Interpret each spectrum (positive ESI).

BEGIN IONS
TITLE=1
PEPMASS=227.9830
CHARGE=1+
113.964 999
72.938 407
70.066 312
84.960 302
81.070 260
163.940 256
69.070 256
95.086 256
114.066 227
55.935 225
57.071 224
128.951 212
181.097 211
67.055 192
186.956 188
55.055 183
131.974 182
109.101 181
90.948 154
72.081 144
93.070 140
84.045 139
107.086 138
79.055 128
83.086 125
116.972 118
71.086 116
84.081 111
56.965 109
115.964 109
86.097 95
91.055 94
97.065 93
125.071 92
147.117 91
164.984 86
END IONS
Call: Probably not a sample metabolite as such: iron adduct ion, FeC6H8N2O4+. This scan alone may not settle the call. Estimated probability 0.80. Elutes at 6.4 min.

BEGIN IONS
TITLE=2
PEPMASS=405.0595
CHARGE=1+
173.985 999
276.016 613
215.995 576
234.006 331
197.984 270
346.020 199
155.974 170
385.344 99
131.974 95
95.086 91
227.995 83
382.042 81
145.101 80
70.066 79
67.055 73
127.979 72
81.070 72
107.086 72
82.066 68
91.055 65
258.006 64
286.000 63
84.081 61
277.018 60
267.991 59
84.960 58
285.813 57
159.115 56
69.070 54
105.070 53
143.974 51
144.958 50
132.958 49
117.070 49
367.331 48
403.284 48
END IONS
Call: Probably not a sample metabolite as such: iron adduct ion, FeC13H21N2O9+. Estimated probability 0.50. Elutes at 6.4 min.

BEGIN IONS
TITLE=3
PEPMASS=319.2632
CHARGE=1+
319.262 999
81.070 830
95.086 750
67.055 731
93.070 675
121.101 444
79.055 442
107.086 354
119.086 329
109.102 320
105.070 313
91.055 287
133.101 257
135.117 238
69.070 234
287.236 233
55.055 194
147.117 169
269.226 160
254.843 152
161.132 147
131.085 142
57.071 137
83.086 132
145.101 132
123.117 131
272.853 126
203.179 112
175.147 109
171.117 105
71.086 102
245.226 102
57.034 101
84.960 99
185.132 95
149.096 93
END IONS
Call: A weak lead: FA 20:3;O methyl ester, C21H36O3, [M+H-H2O]+. Estimated probability 0.73. Elutes at 6.4 min.
Assigned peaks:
  319.262: C21H35O2+ precursor
  287.236: C20H31O+ (loss of CH4O)
  269.226: C20H29+ (loss of CH6O2)
  245.226: C18H29+ (loss of C3H6O2)
  171.117: C13H15+
  161.132: C12H17+
  149.096: C10H13O+
  147.117: C11H15+
  145.101: C11H13+
  135.117: C10H15+
  133.101: C10H13+
  131.085: C10H11+
  123.117: C9H15+
  121.101: C9H13+
  119.086: C9H11+
  109.102: C8H13+
  107.086: C8H11+
  105.070: C8H9+
  95.086: C7H11+
  93.070: C7H9+
  91.055: C7H7+
  83.086: C6H11+
  81.070: C6H9+
  79.055: C6H7+
  71.086: C5H11+
  69.070: C5H9+
  67.055: C5H7+
  57.071: C4H9+
  57.034: C3H5O+
  55.055: C4H7+

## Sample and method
Source: Mus musculus
Mass spectrometer: Q Exactive Plus
Health: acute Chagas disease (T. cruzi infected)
Material: large intestine tissue
Intestine segment position: C
Treatment: carnitine
Time: 10 days of treatment
Data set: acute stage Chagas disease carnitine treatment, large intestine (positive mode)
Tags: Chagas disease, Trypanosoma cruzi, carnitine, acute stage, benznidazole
